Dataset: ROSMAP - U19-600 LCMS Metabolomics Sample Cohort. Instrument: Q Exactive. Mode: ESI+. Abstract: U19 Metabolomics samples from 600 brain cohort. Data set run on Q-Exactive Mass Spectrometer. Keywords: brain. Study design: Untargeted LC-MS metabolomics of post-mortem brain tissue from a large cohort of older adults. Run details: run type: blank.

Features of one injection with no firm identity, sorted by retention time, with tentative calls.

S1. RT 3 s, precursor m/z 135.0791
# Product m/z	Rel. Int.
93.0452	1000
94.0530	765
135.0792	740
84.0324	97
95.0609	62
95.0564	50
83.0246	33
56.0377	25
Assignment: Formula: undetermined. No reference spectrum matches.

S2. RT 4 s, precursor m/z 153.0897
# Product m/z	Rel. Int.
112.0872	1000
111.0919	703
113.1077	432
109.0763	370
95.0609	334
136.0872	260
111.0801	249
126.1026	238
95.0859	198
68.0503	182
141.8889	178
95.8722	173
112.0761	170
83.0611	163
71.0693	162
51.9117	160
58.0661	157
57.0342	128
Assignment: Losses from the precursor: C2H2O to 111.0801. Formula: undetermined. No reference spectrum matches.

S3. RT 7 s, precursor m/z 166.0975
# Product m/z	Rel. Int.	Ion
124.0871	1000	C6H10N3+ (C2H2O lost)
166.0975	498	C8H12N3O+ precursor
125.0714	129	C6H9N2O+ (C2H3N lost)
83.0611	115	C4H7N2+ (C4H5NO lost)
125.0907	71
148.0874	69	C8H10N3+ (H2O lost)
59.0612	39
80.9487	38
156.0714	36
148.8403	35
125.0833	35
53.9987	31
Assignment: Ion C8H12N3O+, likely [M+H]+ of C8H11N3O; structure open.
Chance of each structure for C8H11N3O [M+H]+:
0.09 N-(2,5-dimethylpyrimidin-4-yl)acetamide, CC(=O)Nc1nc(C)ncc1C (in silico)
0.04 CC(=O)Nc1cnc(C)nc1C (in silico)
0.04 CC(=O)Nc1nc(C)cnc1C (in silico)
0.83 none of these

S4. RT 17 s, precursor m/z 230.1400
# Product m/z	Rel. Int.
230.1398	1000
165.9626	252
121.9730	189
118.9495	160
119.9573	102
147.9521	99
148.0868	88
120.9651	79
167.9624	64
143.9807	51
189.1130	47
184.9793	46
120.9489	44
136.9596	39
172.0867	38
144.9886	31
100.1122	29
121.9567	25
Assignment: Tentative composition C12H16N5+. This spectrum alone may not be enough to confirm it.

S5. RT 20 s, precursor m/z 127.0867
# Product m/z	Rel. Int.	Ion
111.0920	1000
127.0868	395	C6H11N2O+ precursor
70.0658	309	C4H8N+ (C2H3NO lost)
54.0347	302	C3H4N+ (C3H7NO lost)
72.0452	297	C3H6NO+ (C3H5N lost)
58.0660	194	C3H8N+ (C3H3NO lost)
85.0766	187	C4H9N2+ (C2H2O lost)
86.0607	166	C4H8NO+ (C2H3N lost)
95.0609	135	C5H7N2+ (CH4O lost)
104.0710	130
68.0502	95	C4H6N+ (C2H5NO lost)
59.0612	72	C2H7N2+ (C4H4O lost)
97.0762	58	C5H9N2+ (CH2O lost)
116.9724	56
Assignment: Ion C6H11N2O+, likely [M+H]+ of C6H10N2O; structure open.

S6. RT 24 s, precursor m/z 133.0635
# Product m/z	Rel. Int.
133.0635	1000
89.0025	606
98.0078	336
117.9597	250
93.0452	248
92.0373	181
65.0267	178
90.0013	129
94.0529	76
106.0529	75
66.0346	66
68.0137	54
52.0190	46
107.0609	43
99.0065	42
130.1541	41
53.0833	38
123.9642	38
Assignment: Losses from the precursor: HCN to 106.0529. Formula: undetermined. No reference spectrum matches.

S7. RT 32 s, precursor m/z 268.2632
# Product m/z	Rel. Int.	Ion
268.2634	1000	C17H34NO+ precursor
90.9772	281
83.0861	212	C6H11+
69.0706	210	C5H9+
226.2530	190	C15H32N+ (C2H2O lost)
111.1172	147	C8H15+
97.1018	128	C7H13+
57.0706	98	C4H9+
60.0452	80	C2H6NO+
174.8486	76
132.9874	75
139.1485	73	C10H19+
158.9642	69
247.8230	66
254.0796	63
127.9967	62
207.9708	60
135.9513	57
Assignment: Tentative composition C17H34NO+.
Chance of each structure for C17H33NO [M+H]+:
0.20 N-[(E)-pentadec-2-enyl]acetamide, CCCCCCCCCCCCC=CCNC(C)=O
0.80 none of these

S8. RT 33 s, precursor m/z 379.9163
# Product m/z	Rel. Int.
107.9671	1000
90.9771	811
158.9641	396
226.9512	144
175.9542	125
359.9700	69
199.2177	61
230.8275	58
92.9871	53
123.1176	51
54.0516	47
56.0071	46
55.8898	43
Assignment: Likely inorganic or metal-containing ion.
